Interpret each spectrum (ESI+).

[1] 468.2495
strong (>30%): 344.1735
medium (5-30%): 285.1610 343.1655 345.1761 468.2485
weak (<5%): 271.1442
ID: Tentative composition C26H34N3O5+. A better scan would help confirm this. Estimated probability 0.76. Observed at 3.8 min.
Peak assignments: 468.2485 = C26H34N3O5+ precursor | 344.1735 = C19H24N2O4+• | 343.1655 = C19H23N2O4+ | 285.1610 = C17H21N2O2+ | 271.1442 = C16H19N2O2+

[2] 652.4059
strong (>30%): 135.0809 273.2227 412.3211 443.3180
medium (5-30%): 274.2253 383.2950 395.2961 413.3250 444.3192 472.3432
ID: Tentative composition C35H58NO10+. Estimated probability 0.59. Observed at 4.0 min.
Peak assignments: 472.3432 = C29H46NO4+ | 443.3180 = C28H43O4+ | 412.3211 = C27H42NO2+ | 395.2961 = C27H39O2+ | 383.2950 = C26H39O2+ | 273.2227 = C19H29O+ | 135.0809 = C9H11O+

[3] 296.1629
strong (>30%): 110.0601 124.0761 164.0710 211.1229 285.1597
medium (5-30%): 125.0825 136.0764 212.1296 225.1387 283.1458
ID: Low-mass fragments fit 136.0764 C8H10NO+, 125.0825 C5H9N4+, 124.0761 C7H10NO+, 110.0601 C6H8NO+. Observed at 4.1 min.

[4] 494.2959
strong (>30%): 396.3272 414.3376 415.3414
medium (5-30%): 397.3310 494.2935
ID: Ion C27H44NO5S+, likely [M+H]+ of C27H43NO5S; structure open. Estimated probability 0.81. Observed at 4.2 min.
Peak assignments: 494.2935 = C27H44NO5S+ precursor | 414.3376 = C27H44NO2+ | 396.3272 = C27H42NO+

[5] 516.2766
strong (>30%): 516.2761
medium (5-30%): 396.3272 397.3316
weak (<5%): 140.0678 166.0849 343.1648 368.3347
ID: Tentative composition C27H43NNaO5S+. Another ion of the same compound would help confirm this. Observed at 4.2 min.

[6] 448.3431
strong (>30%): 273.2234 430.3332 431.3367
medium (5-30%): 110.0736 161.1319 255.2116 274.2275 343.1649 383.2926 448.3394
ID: The ion is C27H46NO4+. A better scan would help confirm this. Estimated probability 0.98. Observed at 4.2 min.
Peak assignments: 448.3394 = C27H46NO4+ precursor | 430.3332 = C27H44NO3+ | 255.2116 = C19H27+ | 161.1319 = C12H17+

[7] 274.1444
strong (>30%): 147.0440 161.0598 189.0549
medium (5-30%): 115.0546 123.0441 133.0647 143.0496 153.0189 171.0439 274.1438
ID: Tentatively O=C(C=CC=Cc1ccc(O)c(O)c1)N1CCCCC1 (C16H19NO3, [M+H]+). Estimated probability 0.65. Observed at 4.3 min.
Peak assignments: 274.1438 = C16H20NO3+ precursor | 189.0549 = C11H9O3+ | 171.0439 = C11H7O2+ | 161.0598 = C10H9O2+ | 147.0440 = C9H7O2+ | 143.0496 = C10H7O+ | 133.0647 = C9H9O+ | 123.0441 = C7H7O2+ | 115.0546 = C9H7+
Candidates for C16H19NO3 [M+H]+, with the chance of each: O=C(C=CC=Cc1ccc(O)c(O)c1)N1CCCCC1: 0.65 | O=C(C=CC=Cc1cccc(O)c1O)N1CCCCC1 (in silico): 0.03 | not listed: 0.32

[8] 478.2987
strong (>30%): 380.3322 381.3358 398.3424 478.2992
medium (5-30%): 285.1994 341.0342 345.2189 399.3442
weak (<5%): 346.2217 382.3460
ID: Tentative composition C27H44NO4S+. Likely class: Steroids and steroid derivatives. Estimated probability 0.63. Observed at 4.4 min.
Peak assignments: 478.2992 = C27H44NO4S+ precursor | 398.3424 = C27H44NO+ | 382.3460 = C27H44N+ | 380.3322 = C27H42N+

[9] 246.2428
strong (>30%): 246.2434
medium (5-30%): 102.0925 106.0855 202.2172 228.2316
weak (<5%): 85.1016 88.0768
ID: The ion is C14H32NO2+. A better scan would help confirm this. Estimated probability 0.96. Observed at 4.4 min.
Peak assignments: 246.2434 = C14H32NO2+ precursor | 228.2316 = C14H30NO+ | 202.2172 = C12H28NO+ | 85.1016 = C6H13+

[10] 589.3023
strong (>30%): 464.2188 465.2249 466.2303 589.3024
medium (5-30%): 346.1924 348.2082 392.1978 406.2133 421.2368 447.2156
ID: Ion C33H41N4O6+, likely [M+H]+ of C33H40N4O6; structure open. Estimated probability 0.87. Observed at 4.5 min.
Peak assignments: 589.3024 = C33H41N4O6+ precursor | 465.2249 = C26H31N3O5+• | 464.2188 = C26H30N3O5+ | 406.2133 = C24H28N3O3+ | 392.1978 = C23H26N3O3+ | 348.2082 = C22H26N3O+ | 346.1924 = C22H24N3O+
Candidates for C33H40N4O6 [M+H]+, with the chance of each: CC=C1C(=CC2=NC(=Cc3[nH]c(CC4NC(=O)C(CC)=C4C)c(C)c3CCC(=O)O)C(CCC(=O)O)=C2C)NC(=O)C1C (in silico): 0.13 | not listed: 0.87

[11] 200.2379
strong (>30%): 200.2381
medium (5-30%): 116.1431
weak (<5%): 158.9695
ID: Tentative composition C13H30N+. Likely class: Organonitrogen compounds. Estimated probability 0.74. Observed at 4.5 min.
Peak assignments: 200.2381 = C13H30N+ precursor | 116.1431 = C7H18N+

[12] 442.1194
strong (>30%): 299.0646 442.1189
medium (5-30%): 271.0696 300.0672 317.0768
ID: [M+Na]+ of C20H19F2N3O5, probably Dolutegravir, CC1CCOC2Cn3cc(C(=O)NCc4ccc(F)cc4F)c(=O)c(O)c3C(=O)N12. Estimated probability 0.87. Observed at 4.6 min.
Candidates for C20H19F2N3O5 [M+Na]+, with the chance of each: Dolutegravir, CC1CCOC2Cn3cc(C(=O)NCc4ccc(F)cc4F)c(=O)c(O)c3C(=O)N12: 0.87 | not listed: 0.13

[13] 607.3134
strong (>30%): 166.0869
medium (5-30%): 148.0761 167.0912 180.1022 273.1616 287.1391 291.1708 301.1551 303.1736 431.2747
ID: Ion C33H43N4O7+, likely [M+H]+ of C33H42N4O7; structure open. Likely class: Tetrapyrroles and derivatives. Estimated probability 0.71. Observed at 4.7 min.
Peak assignments: 301.1551 = C17H21N2O3+ | 291.1708 = C16H23N2O3+ | 287.1391 = C16H19N2O3+ | 180.1022 = C10H14NO2+ | 166.0869 = C9H12NO2+ | 148.0761 = C9H10NO+

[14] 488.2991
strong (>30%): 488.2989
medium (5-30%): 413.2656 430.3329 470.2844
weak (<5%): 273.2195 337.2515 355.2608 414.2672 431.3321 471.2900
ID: The ion is C26H43NNaO6+. A better scan would help confirm this. Observed at 4.7 min.

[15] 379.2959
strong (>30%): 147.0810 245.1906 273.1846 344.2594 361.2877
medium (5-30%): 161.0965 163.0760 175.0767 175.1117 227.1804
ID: Tentative composition C22H39N2O3+. Estimated probability 0.54. Observed at 4.7 min.
Peak assignments: 344.2594 = C22H34NO2+ | 245.1906 = C17H25O+ | 175.1117 = C12H15O+ | 175.0767 = C11H11O2+ | 163.0760 = C10H11O2+ | 161.0965 = C11H13O+ | 147.0810 = C10H11O+

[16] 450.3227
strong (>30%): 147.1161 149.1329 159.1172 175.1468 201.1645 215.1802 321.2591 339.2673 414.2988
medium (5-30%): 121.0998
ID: The ion is C26H44NO5+. Likely class: Steroids and steroid derivatives. Estimated probability 1.00. Observed at 4.7 min.
Peak assignments: 321.2591 = C24H33+ | 215.1802 = C16H23+ | 201.1645 = C15H21+ | 159.1172 = C12H15+ | 149.1329 = C11H17+ | 147.1161 = C11H15+

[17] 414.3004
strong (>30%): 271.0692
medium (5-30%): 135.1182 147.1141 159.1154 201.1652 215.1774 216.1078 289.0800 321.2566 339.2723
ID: The ion is C26H40NO3+. May be an in-source fragment. Much of the strong signal is not assigned to this ion. Observed at 4.7 min.

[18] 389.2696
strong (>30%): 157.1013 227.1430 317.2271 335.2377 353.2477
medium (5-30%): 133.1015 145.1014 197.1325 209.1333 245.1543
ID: [M+H-H2O]+ of C24H38O5, probably 7-Ketodeoxycholic acid, CC(CCC(=O)O)C1CCC2C3C(=O)CC4CC(O)CCC4(C)C3CC(O)C12C. Likely class: Steroids and steroid derivatives. Estimated probability 0.74. Observed at 4.8 min.
Peak assignments: 353.2477 = C24H33O2+ | 335.2377 = C24H31O+ | 317.2271 = C24H29+ | 245.1543 = C16H21O2+ | 227.1430 = C16H19O+ | 209.1333 = C16H17+ | 197.1325 = C15H17+ | 157.1013 = C12H13+ | 145.1014 = C11H13+ | 133.1015 = C10H13+
Candidates, with the chance of each: 7-Ketodeoxycholic acid, CC(CCC(=O)O)C1CCC2C3C(=O)CC4CC(O)CCC4(C)C3CC(O)C12C as [M+H-H2O]+: 0.74 | 9(11),(5beta)-Cholenic acid-3alpha-ol-12-one, CC(CCC(=O)O)C1CCC2C3CCC4CC(O)CCC4(C)C3=CC(=O)C12C as [M+H]+: 0.04 | not listed: 0.22

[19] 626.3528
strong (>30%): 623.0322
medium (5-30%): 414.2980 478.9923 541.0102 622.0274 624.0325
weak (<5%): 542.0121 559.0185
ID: The ion is C32H52NO11+. Much of the strong signal is not assigned to this ion. Observed at 4.8 min.

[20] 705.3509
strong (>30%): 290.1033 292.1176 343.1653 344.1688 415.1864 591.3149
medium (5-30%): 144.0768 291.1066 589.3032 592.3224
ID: Tentative composition C38H49N4O9+. Another ion of the same compound would help confirm this. Estimated probability 0.50. Observed at 4.9 min.
Peak assignments: 591.3149 = C30H45N3O9+• | 589.3032 = C33H41N4O6+ | 415.1864 = C22H27N2O6+ | 343.1653 = C19H23N2O4+ | 292.1176 = C15H18NO5+ | 290.1033 = C15H16NO5+ | 144.0768 = C5H10N3O2+

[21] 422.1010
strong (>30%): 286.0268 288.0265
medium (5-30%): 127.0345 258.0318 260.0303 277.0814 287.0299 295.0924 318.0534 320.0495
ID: Tentatively O-Des[2-aminoethyl]-O-carboxymethyl dehydroamlodipine, CCOC(=O)c1c(COCC(=O)O)nc(C)c(C(=O)OC)c1-c1ccccc1Cl (C20H20ClNO7, [M+H]+). Likely class: Benzene and substituted derivatives. A better scan would help confirm this. Estimated probability 0.62. Observed at 4.9 min.
Peak assignments: 318.0534 = C16H13ClNO4+ | 288.0265 = C11H11ClNO6+ | 286.0268 = C15H9ClNO3+ | 258.0318 = C14H9ClNO2+
Candidates for C20H20ClNO7 [M+H]+, with the chance of each: O-Des[2-aminoethyl]-O-carboxymethyl dehydroamlodipine, CCOC(=O)c1c(COCC(=O)O)nc(C)c(C(=O)OC)c1-c1ccccc1Cl: 0.62 | not listed: 0.38

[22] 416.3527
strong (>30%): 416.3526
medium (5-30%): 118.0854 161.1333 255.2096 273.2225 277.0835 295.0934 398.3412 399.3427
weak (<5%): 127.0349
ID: [M+H]+ of C27H45NO2; probably Tomatidine, CC1CCC2(NC1)OC1CC3C4CCC5CC(O)CCC5(C)C4CCC3(C)C1C2C or a near isomer. Likely class: Steroids and steroid derivatives. A better scan would help confirm this. Estimated probability 0.83. Observed at 4.9 min.
Peak assignments: 416.3526 = C27H46NO2+ precursor | 398.3412 = C27H44NO+ | 273.2225 = C19H29O+ | 161.1333 = C12H17+
Candidates for C27H45NO2 [M+H]+, with the chance of each: Tomatidine, CC1CCC2(NC1)OC1CC3C4CCC5CC(O)CCC5(C)C4CCC3(C)C1C2C: 0.47 | COC1CCC2C(CCC3C2CCC2(C)C3CC3OC4(CCC(C)CN4)C(C)C32)C1: 0.07 | CC1=C(CCC(C)CN)OC2CC3C4CCC5CC(O)CCC5(C)C4CCC3(C)C12: 0.04 | CC1CCC2(NC1)OC1CC3C4CCC5CCCCC5(C)C4CCC3(C)C1(O)C2C (in silico): 0.03 | not listed: 0.39

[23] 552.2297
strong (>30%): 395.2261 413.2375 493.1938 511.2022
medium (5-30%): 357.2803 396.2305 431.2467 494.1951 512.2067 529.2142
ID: No annotation. Observed at 5.0 min.

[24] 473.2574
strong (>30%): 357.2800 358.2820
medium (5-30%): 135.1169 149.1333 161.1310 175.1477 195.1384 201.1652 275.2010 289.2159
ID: The ion is C24H41O7S+. Observed at 5.0 min.

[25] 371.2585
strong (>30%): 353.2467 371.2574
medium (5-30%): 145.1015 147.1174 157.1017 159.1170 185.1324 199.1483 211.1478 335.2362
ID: Ion C24H35O3+, likely [M+H-2H2O]+ of C24H38O5; structure open. Likely class: Steroids and steroid derivatives. Estimated probability 0.83. Observed at 5.0 min.
Peak assignments: 371.2574 = C24H35O3+ precursor | 335.2362 = C24H31O+ | 211.1478 = C16H19+ | 199.1483 = C15H19+ | 185.1324 = C14H17+ | 159.1170 = C12H15+ | 157.1017 = C12H13+ | 147.1174 = C11H15+ | 145.1015 = C11H13+
Candidates for C24H38O5 [M+H-2H2O]+, with the chance of each: 3beta,7alpha,12alpha-Trihydroxychol-5-en-24-oic Acid, CC(CCC(=O)O)C1CCC2C3C(O)C=C4CC(O)CCC4(C)C3CC(O)C12C: 0.11 | not listed: 0.89

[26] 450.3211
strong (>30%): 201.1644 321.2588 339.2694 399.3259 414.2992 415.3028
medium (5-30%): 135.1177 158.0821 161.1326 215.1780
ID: The ion is C26H44NO5+. Likely class: Steroids and steroid derivatives. Estimated probability 1.00. Observed at 5.2 min.
Peak assignments: 339.2694 = C24H35O+ | 321.2588 = C24H33+ | 201.1644 = C15H21+ | 161.1326 = C12H17+ | 158.0821 = C7H12NO3+ | 135.1177 = C10H15+

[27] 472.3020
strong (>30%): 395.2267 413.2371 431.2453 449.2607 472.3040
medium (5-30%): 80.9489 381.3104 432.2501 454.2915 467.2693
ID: Tentative composition C26H43NNaO5+. A better scan would help confirm this. Much of the strong signal is not assigned to this ion. Observed at 5.2 min.

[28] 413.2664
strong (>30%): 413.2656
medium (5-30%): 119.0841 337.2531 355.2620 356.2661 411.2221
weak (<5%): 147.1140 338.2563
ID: Tentatively 3a,7k-chenodeoxy-cholic-acid, CC(CCC(=O)O)C1CCC2C3C(=O)CC4CC(O)CCC4(C)C3CCC12C or a related isomer (C24H38O4, [M+Na]+). Likely class: Steroids and steroid derivatives. Estimated probability 0.62. Observed at 5.4 min.
Peak assignments: 413.2656 = C24H38NaO4+ precursor | 355.2620 = C22H36NaO2+ | 337.2531 = C24H33O+
Candidates for C24H38O4 [M+Na]+, with the chance of each: 3a,7k-chenodeoxy-cholic-acid, CC(CCC(=O)O)C1CCC2C3C(=O)CC4CC(O)CCC4(C)C3CCC12C: 0.28 | 3alpha,12beta-Dihydroxy-5beta-chol-9(11)-en-24-oic Acid, CC(CCC(=O)O)C1CCC2C3CCC4CC(O)CCC4(C)C3=CC(O)C12C: 0.27 | 6beta-Hydroxy-3-oxo-5beta-cholan-24-oic Acid, CC(CCC(=O)O)C1CCC2C3CC(O)C4CC(=O)CCC4(C)C3CCC12C: 0.08 | 7-Ketoisodeoxycholic acid, CC(CCC(=O)O)C1CCC2C3C(=O)CC4CCCCC4(C)C3CC(O)C12C: 0.07 | 3beta-Hydroxy-11-oxo-5beta-cholan-24-oic Acid, CC(CCC(=O)O)C1CCC2C3CCC4CC(O)CCC4(C)C3C(=O)CC12C: 0.06 | not listed: 0.24

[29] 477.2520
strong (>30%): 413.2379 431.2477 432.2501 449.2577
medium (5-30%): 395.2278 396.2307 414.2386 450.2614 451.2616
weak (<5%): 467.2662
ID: Mass differences fit CO to 449.2577, CH2O2 to 431.2477. Observed at 5.7 min.

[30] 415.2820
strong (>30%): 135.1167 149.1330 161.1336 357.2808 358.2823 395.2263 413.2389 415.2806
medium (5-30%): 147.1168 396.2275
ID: Tentatively ChenoDeoxyCholic acid, CC(CCC(=O)O)C1CCC2C3C(O)CC4CC(O)CCC4(C)C3CCC12C or a related isomer (C24H40O4, [M+Na]+). Likely class: Steroids and steroid derivatives. A better scan would help confirm this. Estimated probability 0.52. Observed at 5.7 min.
Peak assignments: 415.2806 = C24H40NaO4+ precursor | 357.2808 = C24H37O2+ | 161.1336 = C12H17+ | 149.1330 = C11H17+ | 147.1168 = C11H15+ | 135.1167 = C10H15+
Candidates for C24H40O4 [M+Na]+, with the chance of each: Deoxycholic acid, CC(CCC(=O)O)C1CCC2C3CCC4CC(O)CCC4(C)C3CC(O)C12C: 0.06 | ChenoDeoxyCholic acid, CC(CCC(=O)O)C1CCC2C3C(O)CC4CC(O)CCC4(C)C3CCC12C: 0.06 | Hyodeoxycholic acid, CC(CCC(=O)O)C1CCC2C3CC(O)C4CC(O)CCC4(C)C3CCC12C: 0.03 | not listed: 0.85

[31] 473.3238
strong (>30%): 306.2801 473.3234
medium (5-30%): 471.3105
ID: Tentative composition C27H46NaO5+. A better scan would help confirm this. Observed at 5.9 min.

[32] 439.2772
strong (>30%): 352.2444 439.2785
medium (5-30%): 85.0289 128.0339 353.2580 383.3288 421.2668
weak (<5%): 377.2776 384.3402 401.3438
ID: Ion C21H40N2NaO6+, likely [M+Na]+ of C21H40N2O6; structure open. Observed at 6.1 min.

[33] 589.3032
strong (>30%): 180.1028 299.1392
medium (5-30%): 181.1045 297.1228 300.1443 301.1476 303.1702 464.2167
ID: Tentatively C=CC1=C(C)C(Cc2[nH]c(Cc3[nH]c(C=C4NC(=O)C(C)=C4CC)c(C)c3CCC(=O)O)c(CCC(=O)O)c2C)NC1=O or a related isomer (C33H40N4O6, [M+H]+). Likely class: Tetrapyrroles and derivatives. Estimated probability 0.51. Observed at 6.6 min.
Peak assignments: 303.1702 = C17H23N2O3+ | 299.1392 = C17H19N2O3+ | 297.1228 = C17H17N2O3+ | 180.1028 = C10H14NO2+

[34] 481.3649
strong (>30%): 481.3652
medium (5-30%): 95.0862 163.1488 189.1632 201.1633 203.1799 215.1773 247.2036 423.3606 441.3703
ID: Ion C30H50NaO3+, likely [M+Na]+ of C30H50O3; structure open. Estimated probability 0.84. Observed at 7.1 min.
Peak assignments: 481.3652 = C30H50NaO3+ precursor | 423.3606 = C28H48NaO+ | 247.2036 = C15H28NaO+ | 203.1799 = C15H23+ | 201.1633 = C15H21+ | 189.1632 = C14H21+ | 163.1488 = C12H19+ | 95.0862 = C7H11+

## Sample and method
Species: Homo sapiens
Acquired on: maXis
Preparation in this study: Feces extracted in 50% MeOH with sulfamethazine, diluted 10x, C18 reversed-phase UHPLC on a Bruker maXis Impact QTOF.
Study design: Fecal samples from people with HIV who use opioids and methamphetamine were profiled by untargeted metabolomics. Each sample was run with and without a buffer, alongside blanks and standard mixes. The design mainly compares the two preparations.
Sample: treatment: no buffer; method: C18 RP-UHPLC, Bruker maXis Impact; material: feces; clinical group: HIV infection with opioid and methamphetamine addiction; extract: 50% methanol
Project: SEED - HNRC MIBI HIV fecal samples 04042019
Keywords: CMI, SEED, HIV, fecal, Human
